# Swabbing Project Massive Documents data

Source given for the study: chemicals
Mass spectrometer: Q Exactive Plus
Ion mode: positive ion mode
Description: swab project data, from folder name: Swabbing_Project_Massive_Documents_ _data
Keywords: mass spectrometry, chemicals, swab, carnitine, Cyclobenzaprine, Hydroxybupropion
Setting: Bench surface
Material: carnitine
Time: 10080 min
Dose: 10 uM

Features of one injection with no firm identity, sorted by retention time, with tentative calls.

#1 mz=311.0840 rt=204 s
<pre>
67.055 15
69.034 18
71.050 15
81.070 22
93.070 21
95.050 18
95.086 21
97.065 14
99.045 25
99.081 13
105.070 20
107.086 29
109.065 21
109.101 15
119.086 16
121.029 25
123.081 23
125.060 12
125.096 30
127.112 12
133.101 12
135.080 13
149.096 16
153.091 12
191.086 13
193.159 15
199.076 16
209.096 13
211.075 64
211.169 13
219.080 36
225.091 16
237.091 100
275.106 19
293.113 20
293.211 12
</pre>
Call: Candidate ion formulas, none certain: C18H16O3P+ 0.43; C19H16ClO2+ 0.42. Mass differences fit HCl to 275.106. By mass alone: 119.086 C9H11+, 109.101 C8H13+, 107.086 C8H11+, 105.070 C8H9+, 95.086 C7H11+, 93.070 C7H9+, 81.070 C6H9+, 71.050 C4H7O+, 69.034 C4H5O+, 67.055 C5H7+.

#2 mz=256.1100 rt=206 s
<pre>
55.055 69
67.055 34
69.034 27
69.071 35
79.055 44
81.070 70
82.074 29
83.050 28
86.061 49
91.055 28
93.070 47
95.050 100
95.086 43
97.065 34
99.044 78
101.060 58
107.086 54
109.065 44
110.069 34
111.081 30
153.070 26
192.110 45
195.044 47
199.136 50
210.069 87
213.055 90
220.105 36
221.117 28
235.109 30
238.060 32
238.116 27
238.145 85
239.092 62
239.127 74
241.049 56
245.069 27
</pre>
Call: Ion C13H19ClNO2+, likely [M+H]+ of C13H18ClNO2; structure open. A better scan would help confirm this.
Fragment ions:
  213.055 C10H12ClNO2+•
  210.069 C11H13ClNO+
  195.044 C10H10ClNO+•
  111.081 C7H11O+
  109.065 C7H9O+
  107.086 C8H11+
  101.060 C5H9O2+
  99.044 C5H7O2+
  97.065 C6H9O+
  95.086 C7H11+
  95.050 C6H7O+
  93.070 C7H9+
  91.055 C7H7+
  86.061 C4H8NO+
  83.050 C5H7O+
  81.070 C6H9+
  79.055 C6H7+
  69.071 C5H9+
  69.034 C4H5O+
  67.055 C5H7+
  55.055 C4H7+
Possible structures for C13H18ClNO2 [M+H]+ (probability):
  hydroxybupropion, CC(NC(C)(C)CO)C(=O)c1cccc(Cl)c1 10%
  Radafaxine, CC1NC(C)(C)COC1(O)c1cccc(Cl)c1 9%
  something else 81%

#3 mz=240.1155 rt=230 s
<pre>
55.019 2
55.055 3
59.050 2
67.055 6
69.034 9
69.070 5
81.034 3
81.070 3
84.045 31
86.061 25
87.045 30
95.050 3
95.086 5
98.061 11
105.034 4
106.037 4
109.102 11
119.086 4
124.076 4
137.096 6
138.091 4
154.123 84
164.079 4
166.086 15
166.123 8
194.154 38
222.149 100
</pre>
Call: By mass alone: 109.102 C8H13+, 86.061 C4H8NO+, 84.045 C4H6NO+, 69.070 C5H9+, 69.034 C4H5O+, 67.055 C5H7+. Often a marker: 84.045 (glutamate or glutamine fragment); isomers are possible.

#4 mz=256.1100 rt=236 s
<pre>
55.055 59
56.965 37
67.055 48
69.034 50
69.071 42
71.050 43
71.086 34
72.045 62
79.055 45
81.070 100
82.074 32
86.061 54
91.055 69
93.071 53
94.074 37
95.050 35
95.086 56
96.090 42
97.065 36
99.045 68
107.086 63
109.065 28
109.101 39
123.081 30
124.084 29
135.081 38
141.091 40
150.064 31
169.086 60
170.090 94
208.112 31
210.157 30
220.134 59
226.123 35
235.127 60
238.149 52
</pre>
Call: Ion formula probably C13H19ClNO2+. This spectrum alone may not be enough to confirm it.
Fragment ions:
  220.134 C13H18NO2+
  141.091 C8H13O2+
  135.081 C9H11O+
  123.081 C8H11O+
  109.101 C8H13+
  109.065 C7H9O+
  107.086 C8H11+
  99.045 C5H7O2+
  97.065 C6H9O+
  95.086 C7H11+
  95.050 C6H7O+
  93.071 C7H9+
  91.055 C7H7+
  86.061 C4H8NO+
  81.070 C6H9+
  79.055 C6H7+
  72.045 C3H6NO+
  71.086 C5H11+
  71.050 C4H7O+
  69.071 C5H9+
  69.034 C4H5O+
  67.055 C5H7+
  55.055 C4H7+
Possible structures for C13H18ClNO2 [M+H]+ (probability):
  Radafaxine, CC1NC(C)(C)COC1(O)c1cccc(Cl)c1 14%
  hydroxybupropion, CC(NC(C)(C)CO)C(=O)c1cccc(Cl)c1 3%
  something else 83%

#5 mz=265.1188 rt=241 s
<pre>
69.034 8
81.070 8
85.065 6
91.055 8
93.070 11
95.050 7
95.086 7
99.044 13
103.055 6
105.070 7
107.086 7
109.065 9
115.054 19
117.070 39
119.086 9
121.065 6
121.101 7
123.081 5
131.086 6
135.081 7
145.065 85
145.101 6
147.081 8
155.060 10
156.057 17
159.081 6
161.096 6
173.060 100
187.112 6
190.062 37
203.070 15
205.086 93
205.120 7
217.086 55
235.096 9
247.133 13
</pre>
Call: Ion C13H17N2O4+, likely [M+H]+ of C13H16N2O4; structure open.
Fragment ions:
  205.086 C12H13O3+
  203.070 C12H11O3+
  190.062 C11H10O3+•
  173.060 C11H9O2+
  161.096 C11H13O+
  159.081 C11H11O+
  156.057 C11H8O+•
  155.060 C10H7N2+
  147.081 C10H11O+
  145.101 C11H13+
  145.065 C10H9O+
  135.081 C9H11O+
  131.086 C10H11+
  123.081 C8H11O+
  121.065 C8H9O+
  119.086 C9H11+
  117.070 C9H9+
  115.054 C9H7+
  109.065 C7H9O+
  107.086 C8H11+
  105.070 C8H9+
  103.055 C8H7+
  99.044 C5H7O2+
  95.086 C7H11+
  95.050 C6H7O+
  93.070 C7H9+
  91.055 C7H7+
  85.065 C5H9O+
  81.070 C6H9+
  69.034 C4H5O+

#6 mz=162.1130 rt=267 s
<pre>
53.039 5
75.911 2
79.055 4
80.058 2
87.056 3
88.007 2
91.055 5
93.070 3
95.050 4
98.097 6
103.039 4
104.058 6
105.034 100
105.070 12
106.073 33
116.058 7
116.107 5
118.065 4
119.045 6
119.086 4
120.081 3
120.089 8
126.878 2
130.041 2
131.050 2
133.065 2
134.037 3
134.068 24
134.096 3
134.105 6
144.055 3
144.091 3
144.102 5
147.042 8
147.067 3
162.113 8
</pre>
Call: Composition C7H16NO3+; not identified further. A better scan would help confirm this. Some main peaks are unassigned, so the spectrum may be mixed.

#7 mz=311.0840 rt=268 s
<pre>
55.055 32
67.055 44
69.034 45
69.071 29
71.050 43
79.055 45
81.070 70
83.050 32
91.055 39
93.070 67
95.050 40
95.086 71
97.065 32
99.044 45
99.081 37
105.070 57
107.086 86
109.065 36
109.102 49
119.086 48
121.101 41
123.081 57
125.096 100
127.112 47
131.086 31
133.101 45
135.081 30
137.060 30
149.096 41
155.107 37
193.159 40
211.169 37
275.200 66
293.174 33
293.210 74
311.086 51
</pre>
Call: By mass alone: 131.086 C10H11+, 119.086 C9H11+, 109.102 C8H13+, 107.086 C8H11+, 105.070 C8H9+, 95.086 C7H11+, 93.070 C7H9+, 91.055 C7H7+, 83.050 C5H7O+, 81.070 C6H9+, 79.055 C6H7+, 71.050 C4H7O+, 69.071 C5H9+, 69.034 C4H5O+, 67.055 C5H7+, 55.055 C4H7+. Often a marker: 91.055 (benzyl or tropylium); isomers are possible.

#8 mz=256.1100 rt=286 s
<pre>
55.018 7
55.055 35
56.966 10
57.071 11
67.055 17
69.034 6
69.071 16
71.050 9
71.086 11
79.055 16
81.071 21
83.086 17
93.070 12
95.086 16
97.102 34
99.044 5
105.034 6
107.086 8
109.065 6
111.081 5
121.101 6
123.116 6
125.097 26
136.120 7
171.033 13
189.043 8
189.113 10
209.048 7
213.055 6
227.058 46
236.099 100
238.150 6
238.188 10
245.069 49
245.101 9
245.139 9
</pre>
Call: Ion formula probably C13H19ClNO2+. A better scan would help confirm this.
Fragment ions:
  125.097 C8H13O+
  123.116 C9H15+
  111.081 C7H11O+
  109.065 C7H9O+
  107.086 C8H11+
  105.034 C7H5O+
  99.044 C5H7O2+
  97.102 C7H13+
  95.086 C7H11+
  93.070 C7H9+
  83.086 C6H11+
  81.071 C6H9+
  79.055 C6H7+
  71.086 C5H11+
  71.050 C4H7O+
  69.071 C5H9+
  69.034 C4H5O+
  67.055 C5H7+
  57.071 C4H9+
  55.055 C4H7+
  55.018 C3H3O+

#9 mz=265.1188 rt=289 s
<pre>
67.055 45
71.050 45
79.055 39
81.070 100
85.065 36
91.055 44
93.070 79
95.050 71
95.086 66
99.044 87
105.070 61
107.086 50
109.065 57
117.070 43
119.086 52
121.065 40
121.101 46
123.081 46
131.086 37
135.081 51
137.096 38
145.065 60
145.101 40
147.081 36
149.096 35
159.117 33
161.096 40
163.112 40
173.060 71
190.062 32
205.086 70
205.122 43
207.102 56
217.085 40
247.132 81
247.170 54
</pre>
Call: [M+H]+ of C13H16N2O4, probably Phenylacetylglutamine, NC(=O)CCC(NC(=O)Cc1ccccc1)C(=O)O. Class: Carboxylic acids and derivatives. A better scan would help confirm this.
Fragment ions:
  207.102 C12H15O3+
  205.086 C12H13O3+
  190.062 C11H10O3+•
  173.060 C11H9O2+
  163.112 C11H15O+
  161.096 C11H13O+
  159.117 C12H15+
  149.096 C10H13O+
  147.081 C10H11O+
  145.101 C11H13+
  145.065 C10H9O+
  137.096 C9H13O+
  135.081 C9H11O+
  131.086 C10H11+
  123.081 C8H11O+
  121.065 C8H9O+ from *C(=O)Cc1ccccc1
  119.086 C9H11+
  117.070 C9H9+
  109.065 C7H9O+
  107.086 C8H11+
  105.070 C8H9+
  99.044 C5H7O2+
  95.086 C7H11+
  95.050 C6H7O+
  93.070 C7H9+ from *Cc1ccccc1
  91.055 C7H7+ benzyl/tropylium
  85.065 C5H9O+
  81.070 C6H9+
  79.055 C6H7+ from *c1ccccc1
  71.050 C4H7O+
  67.055 C5H7+
Possible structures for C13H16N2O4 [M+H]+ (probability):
  Phenylacetylglutamine, NC(=O)CCC(NC(=O)Cc1ccccc1)C(=O)O 75%
  2-amino-5-oxo-5-[(2-phenylacetyl)amino]pentanoic acid, NC(CCC(=O)NC(=O)Cc1ccccc1)C(=O)O 3%
  something else 22%

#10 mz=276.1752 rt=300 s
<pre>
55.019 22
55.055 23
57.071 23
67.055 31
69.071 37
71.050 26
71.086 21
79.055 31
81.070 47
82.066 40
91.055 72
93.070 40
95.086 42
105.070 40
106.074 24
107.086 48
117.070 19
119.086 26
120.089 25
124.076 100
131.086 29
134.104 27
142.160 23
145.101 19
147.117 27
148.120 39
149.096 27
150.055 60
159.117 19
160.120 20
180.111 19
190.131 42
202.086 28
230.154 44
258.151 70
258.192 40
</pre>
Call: Ion formula probably C20H22N+. A better scan would help confirm this.

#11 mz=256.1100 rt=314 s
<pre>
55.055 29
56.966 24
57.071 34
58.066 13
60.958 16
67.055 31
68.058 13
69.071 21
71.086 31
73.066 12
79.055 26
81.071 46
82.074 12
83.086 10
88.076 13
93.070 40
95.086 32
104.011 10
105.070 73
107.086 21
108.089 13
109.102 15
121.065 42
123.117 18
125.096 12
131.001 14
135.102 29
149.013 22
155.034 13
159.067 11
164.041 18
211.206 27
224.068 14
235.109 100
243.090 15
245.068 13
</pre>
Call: Ion formula probably C13H19ClNO2+. A better scan would help confirm this.
Fragment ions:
  125.096 C8H13O+
  123.117 C9H15+
  121.065 C8H9O+
  109.102 C8H13+
  107.086 C8H11+
  105.070 C8H9+
  95.086 C7H11+
  93.070 C7H9+
  88.076 C4H10NO+
  83.086 C6H11+
  81.071 C6H9+
  79.055 C6H7+
  73.066 C4H9O+
  71.086 C5H11+
  69.071 C5H9+
  67.055 C5H7+
  58.066 C3H8N+
  57.071 C4H9+
  55.055 C4H7+

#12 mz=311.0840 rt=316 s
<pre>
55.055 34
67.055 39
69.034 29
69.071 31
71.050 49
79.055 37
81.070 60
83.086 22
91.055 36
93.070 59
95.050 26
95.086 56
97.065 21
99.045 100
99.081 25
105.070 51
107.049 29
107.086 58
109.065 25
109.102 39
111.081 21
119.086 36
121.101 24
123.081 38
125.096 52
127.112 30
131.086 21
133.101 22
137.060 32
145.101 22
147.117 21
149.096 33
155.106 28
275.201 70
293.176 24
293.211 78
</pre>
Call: By mass alone: 145.101 C11H13+, 131.086 C10H11+, 119.086 C9H11+, 109.102 C8H13+, 107.086 C8H11+, 105.070 C8H9+, 95.086 C7H11+, 93.070 C7H9+, 91.055 C7H7+, 83.086 C6H11+, 81.070 C6H9+, 79.055 C6H7+, 71.050 C4H7O+, 69.071 C5H9+, 69.034 C4H5O+, 67.055 C5H7+, 55.055 C4H7+. Often a marker: 91.055 (benzyl or tropylium); isomers are possible.

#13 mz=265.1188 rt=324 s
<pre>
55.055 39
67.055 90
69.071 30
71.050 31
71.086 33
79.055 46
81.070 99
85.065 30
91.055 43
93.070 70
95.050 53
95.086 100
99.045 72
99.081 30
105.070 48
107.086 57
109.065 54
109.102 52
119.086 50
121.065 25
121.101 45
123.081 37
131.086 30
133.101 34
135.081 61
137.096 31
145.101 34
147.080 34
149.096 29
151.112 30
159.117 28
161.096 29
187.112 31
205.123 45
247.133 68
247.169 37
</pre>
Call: Ion formula probably C13H17N2O4+. A better scan would help confirm this.
Fragment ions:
  161.096 C11H13O+
  159.117 C12H15+
  151.112 C10H15O+
  149.096 C10H13O+
  147.080 C10H11O+
  145.101 C11H13+
  137.096 C9H13O+
  135.081 C9H11O+
  133.101 C10H13+
  131.086 C10H11+
  123.081 C8H11O+
  121.065 C8H9O+
  119.086 C9H11+
  109.102 C8H13+
  109.065 C7H9O+
  107.086 C8H11+
  105.070 C8H9+
  99.081 C6H11O+
  99.045 C5H7O2+
  95.086 C7H11+
  95.050 C6H7O+
  93.070 C7H9+
  91.055 C7H7+
  85.065 C5H9O+
  81.070 C6H9+
  79.055 C6H7+
  71.086 C5H11+
  71.050 C4H7O+
  69.071 C5H9+
  67.055 C5H7+
  55.055 C4H7+
Possible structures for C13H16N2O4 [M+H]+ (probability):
  Phenylacetylglutamine, NC(=O)CCC(NC(=O)Cc1ccccc1)C(=O)O 17%
  something else 83%

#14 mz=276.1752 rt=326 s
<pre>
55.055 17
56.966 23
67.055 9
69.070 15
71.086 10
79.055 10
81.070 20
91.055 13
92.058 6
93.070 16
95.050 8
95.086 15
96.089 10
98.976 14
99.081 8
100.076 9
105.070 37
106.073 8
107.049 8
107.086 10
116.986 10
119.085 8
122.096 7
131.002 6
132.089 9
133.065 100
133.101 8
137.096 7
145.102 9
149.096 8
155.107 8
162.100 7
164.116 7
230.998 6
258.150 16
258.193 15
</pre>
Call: Ion formula probably C20H22N+. A better scan would help confirm this.

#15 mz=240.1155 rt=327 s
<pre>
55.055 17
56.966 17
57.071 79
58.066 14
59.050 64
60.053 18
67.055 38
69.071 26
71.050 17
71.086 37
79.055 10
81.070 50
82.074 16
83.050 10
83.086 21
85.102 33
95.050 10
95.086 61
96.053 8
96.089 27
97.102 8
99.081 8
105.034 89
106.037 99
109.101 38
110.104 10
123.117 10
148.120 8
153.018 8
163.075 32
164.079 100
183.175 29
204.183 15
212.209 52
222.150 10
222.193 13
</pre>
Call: Ion formula probably C13H19ClNO+. Class: Benzene and substituted derivatives. A better scan would help confirm this.
Fragment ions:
  123.117 C9H15+
  109.101 C8H13+
  105.034 C7H5O+
  99.081 C6H11O+
  97.102 C7H13+
  95.086 C7H11+
  95.050 C6H7O+
  85.102 C6H13+
  83.086 C6H11+
  83.050 C5H7O+
  81.070 C6H9+
  79.055 C6H7+
  71.086 C5H11+
  71.050 C4H7O+
  69.071 C5H9+
  67.055 C5H7+
  59.050 C3H7O+
  58.066 C3H8N+
  57.071 C4H9+
  55.055 C4H7+

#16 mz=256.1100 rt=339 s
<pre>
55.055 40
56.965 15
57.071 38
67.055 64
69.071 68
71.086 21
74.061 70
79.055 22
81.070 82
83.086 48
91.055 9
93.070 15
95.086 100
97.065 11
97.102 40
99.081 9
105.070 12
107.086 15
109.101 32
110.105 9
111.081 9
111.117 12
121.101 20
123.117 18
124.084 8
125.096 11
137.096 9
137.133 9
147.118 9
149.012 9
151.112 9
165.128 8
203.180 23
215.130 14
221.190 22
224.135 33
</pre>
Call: Ion formula probably C13H19ClNO2+. This spectrum alone may not be enough to confirm it.
Fragment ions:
  165.128 C11H17O+
  151.112 C10H15O+
  147.118 C11H15+
  137.133 C10H17+
  137.096 C9H13O+
  125.096 C8H13O+
  123.117 C9H15+
  111.117 C8H15+
  111.081 C7H11O+
  109.101 C8H13+
  107.086 C8H11+
  105.070 C8H9+
  99.081 C6H11O+
  97.102 C7H13+
  97.065 C6H9O+
  95.086 C7H11+
  93.070 C7H9+
  91.055 C7H7+
  83.086 C6H11+
  81.070 C6H9+
  79.055 C6H7+
  74.061 C3H8NO+
  71.086 C5H11+
  69.071 C5H9+
  67.055 C5H7+
  57.071 C4H9+
  55.055 C4H7+
Possible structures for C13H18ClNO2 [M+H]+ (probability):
  Radafaxine, CC1NC(C)(C)COC1(O)c1cccc(Cl)c1 20%
  hydroxybupropion, CC(NC(C)(C)CO)C(=O)c1cccc(Cl)c1 3%
  2-(4-chlorophenyl)-3,5,5-trimethylmorpholin-2-ol, CC1NC(C)(C)COC1(O)c1ccc(Cl)cc1 3%
  something else 74%
